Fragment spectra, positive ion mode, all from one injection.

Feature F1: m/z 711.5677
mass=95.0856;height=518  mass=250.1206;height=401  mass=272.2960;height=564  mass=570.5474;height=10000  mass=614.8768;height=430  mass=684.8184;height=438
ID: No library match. Formula candidates: C44H75N2O5+ 0.09. Losses from the precursor: C2H8NO4P to 570.5474. By mass alone: 95.0856 C7H11+.

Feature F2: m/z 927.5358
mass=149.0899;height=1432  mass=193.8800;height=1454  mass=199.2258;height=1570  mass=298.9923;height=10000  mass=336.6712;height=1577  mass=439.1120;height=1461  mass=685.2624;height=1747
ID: Likely the lipid PI 38:3 (C47H85O13P, [M+K]+). This ion alone may not settle the call.

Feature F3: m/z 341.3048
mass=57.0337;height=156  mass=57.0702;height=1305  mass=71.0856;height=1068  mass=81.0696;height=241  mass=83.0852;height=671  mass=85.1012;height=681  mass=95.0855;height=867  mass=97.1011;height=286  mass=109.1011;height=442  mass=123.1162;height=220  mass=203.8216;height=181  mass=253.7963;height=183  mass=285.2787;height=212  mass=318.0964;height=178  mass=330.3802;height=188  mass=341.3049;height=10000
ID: Assigned ions: 71.0856 C5H11+, 57.0702 C4H9+. Likely the lipid MG 18:0 (C21H42O4, [M+H-H2O]+).

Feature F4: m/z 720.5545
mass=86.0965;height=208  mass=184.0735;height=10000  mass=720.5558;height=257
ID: The ion is C39H79NO8P+.

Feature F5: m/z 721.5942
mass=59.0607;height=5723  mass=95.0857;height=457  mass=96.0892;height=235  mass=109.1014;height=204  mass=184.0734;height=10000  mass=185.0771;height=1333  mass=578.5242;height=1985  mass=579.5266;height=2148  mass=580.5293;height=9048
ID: Likely formula C40H82NO7P ([M+H]+, ion C40H83NO7P+). Likely class: Glycerophospholipids. The selected precursor is its M+1 isotope peak.

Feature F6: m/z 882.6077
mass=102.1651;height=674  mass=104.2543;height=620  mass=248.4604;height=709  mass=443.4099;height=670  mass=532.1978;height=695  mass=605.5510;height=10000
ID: Assigned ions: 605.5510 C39H73O4+, 443.4099 C27H55O4+. Likely formula C45H85O13P ([M+NH4]+, ion C45H89NO13P+). Likely class: Glycerophospholipids.

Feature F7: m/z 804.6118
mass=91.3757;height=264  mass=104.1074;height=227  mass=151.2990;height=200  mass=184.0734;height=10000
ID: Tentatively the lipid PC 36:1;O (C44H86NO9P, [M+H]+). This scan alone may not settle the call.

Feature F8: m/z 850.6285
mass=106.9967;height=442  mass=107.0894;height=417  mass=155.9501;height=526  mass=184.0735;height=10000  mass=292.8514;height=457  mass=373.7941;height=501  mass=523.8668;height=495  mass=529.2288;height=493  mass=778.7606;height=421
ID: Tentative composition C49H89NO8P+. This scan alone may not settle the call.

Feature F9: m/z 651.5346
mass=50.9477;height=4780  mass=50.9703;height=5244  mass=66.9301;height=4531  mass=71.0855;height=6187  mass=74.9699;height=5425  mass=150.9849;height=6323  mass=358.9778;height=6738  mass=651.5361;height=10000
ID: Reads as inorganic or metal-containing ion.

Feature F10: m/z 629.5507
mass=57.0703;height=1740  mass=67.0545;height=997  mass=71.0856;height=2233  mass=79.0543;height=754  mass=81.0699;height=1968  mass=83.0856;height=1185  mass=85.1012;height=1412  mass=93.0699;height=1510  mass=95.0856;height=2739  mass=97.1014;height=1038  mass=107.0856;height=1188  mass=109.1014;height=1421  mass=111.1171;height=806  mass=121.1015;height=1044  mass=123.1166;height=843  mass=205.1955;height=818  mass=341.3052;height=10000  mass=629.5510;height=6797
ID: Fragment formulas: 341.3052 C21H41O3+, 95.0856 C7H11+, 71.0856 C5H11+. Tentative composition C41H73O4+.

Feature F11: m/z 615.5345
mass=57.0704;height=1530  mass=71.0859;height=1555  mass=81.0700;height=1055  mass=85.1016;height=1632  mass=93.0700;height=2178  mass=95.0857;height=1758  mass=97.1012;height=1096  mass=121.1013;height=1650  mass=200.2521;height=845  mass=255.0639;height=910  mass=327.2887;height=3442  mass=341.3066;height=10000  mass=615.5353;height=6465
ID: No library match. Formula candidates: C40H71O4+ 0.82. The first would be C40H70O4 as [M+H]+. Under C40H71O4+: peaks explained: 341.3066 C21H41O3+, 327.2887 C20H39O3+, 93.0700 C7H9+.

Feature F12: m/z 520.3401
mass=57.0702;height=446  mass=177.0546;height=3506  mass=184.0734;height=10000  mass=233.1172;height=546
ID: Fragment formulas: 233.1172 C14H17O3+, 184.0734 C5H15NO4P+, 177.0546 C10H9O3+, 57.0702 C4H9+. Tentatively the lipid LPC 18:2 (C26H50NO7P, [M+H]+).

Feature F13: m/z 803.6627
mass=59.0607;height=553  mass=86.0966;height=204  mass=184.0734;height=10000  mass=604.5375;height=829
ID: Assigned ions: 184.0734 C5H15NO4P+, 59.0607 C2H7N2+. Tentative composition C45H92N2O7P+.

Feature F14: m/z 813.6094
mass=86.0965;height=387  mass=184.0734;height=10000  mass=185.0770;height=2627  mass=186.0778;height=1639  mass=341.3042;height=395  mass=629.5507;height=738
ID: Tentative composition C45H86N2O8P+. This ion alone may not settle the call.

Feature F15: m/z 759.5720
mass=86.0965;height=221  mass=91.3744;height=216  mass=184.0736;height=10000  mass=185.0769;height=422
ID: Likely the lipid PC 34:2 (C42H80NO8P, [M+H]+). The selected precursor is its M+1 isotope peak.

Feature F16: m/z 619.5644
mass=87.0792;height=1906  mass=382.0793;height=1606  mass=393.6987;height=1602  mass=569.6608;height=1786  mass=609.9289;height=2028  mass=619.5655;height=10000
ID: Reads as inorganic or metal-containing ion.

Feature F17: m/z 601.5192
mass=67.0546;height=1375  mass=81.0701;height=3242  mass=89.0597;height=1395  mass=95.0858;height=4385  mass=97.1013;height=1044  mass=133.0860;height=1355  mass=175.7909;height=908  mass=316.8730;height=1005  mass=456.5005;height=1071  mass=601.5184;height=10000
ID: Fragments: 95.0858 C7H11+, 81.0701 C6H9+, 67.0546 C5H7+. Tentative composition C39H69O4+.

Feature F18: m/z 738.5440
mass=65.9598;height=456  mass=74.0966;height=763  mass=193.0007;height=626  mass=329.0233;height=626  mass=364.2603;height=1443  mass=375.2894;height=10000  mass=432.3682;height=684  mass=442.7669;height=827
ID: Tentatively the lipid PC 34:3 (C42H78NO8P, [M+H-H2O]+).

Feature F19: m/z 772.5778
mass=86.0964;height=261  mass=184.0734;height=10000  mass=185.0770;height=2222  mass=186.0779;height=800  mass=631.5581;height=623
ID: The ion is C43H81NO8P+. Likely class: Glycerophospholipids. The selected precursor is its M+2 isotope peak.

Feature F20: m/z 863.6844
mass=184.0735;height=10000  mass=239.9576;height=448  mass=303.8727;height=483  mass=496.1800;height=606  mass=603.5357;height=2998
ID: Likely the lipid PS O-41:1 (C47H92NO9P, [M+NH4]+).

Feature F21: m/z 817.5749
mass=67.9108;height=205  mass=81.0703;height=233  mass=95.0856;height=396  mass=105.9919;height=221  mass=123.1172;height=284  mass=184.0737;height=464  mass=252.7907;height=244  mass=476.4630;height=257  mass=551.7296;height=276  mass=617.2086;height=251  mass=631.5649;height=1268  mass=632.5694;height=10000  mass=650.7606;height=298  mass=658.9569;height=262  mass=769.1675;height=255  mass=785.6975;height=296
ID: Tentative composition C44H83NO10P+. The selected precursor is its M+1 isotope peak.

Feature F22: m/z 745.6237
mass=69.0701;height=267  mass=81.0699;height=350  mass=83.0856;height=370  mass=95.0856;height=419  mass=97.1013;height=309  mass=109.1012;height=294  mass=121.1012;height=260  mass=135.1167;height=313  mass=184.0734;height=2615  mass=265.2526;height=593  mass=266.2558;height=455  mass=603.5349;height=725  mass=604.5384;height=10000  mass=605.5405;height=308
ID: Tentative composition C42H86N2O6P+.

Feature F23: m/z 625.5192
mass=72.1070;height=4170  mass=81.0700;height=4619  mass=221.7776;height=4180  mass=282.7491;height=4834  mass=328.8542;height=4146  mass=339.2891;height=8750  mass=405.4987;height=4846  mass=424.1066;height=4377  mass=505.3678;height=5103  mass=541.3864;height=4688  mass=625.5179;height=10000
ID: The ion is C39H70NaO4+. This ion alone may not settle the call. Much of the strong signal is not assigned to this ion.

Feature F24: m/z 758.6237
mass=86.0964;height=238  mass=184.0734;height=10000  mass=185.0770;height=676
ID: Lipid SM 38:2;O2 (C43H85N2O6P, [M+H]+); chains and positions are not fixed. The selected precursor is its M+1 isotope peak.

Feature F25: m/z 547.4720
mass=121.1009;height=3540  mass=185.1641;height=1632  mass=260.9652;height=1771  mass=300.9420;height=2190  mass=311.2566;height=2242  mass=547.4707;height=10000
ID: Tentative composition C35H63O4+.

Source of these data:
Species: Homo sapiens
Acquired on: Thermo Q Exactive Orbitrap
Run details: material: LNCaP AI cells; extract: butanol-methanol (1:1); method: positive polarity, reversed-phase C18; strain: LNCaP AI; chromatography: Reversed phase; Acquity CSH C18 (100 x 2.1mm, 1.7um)
Data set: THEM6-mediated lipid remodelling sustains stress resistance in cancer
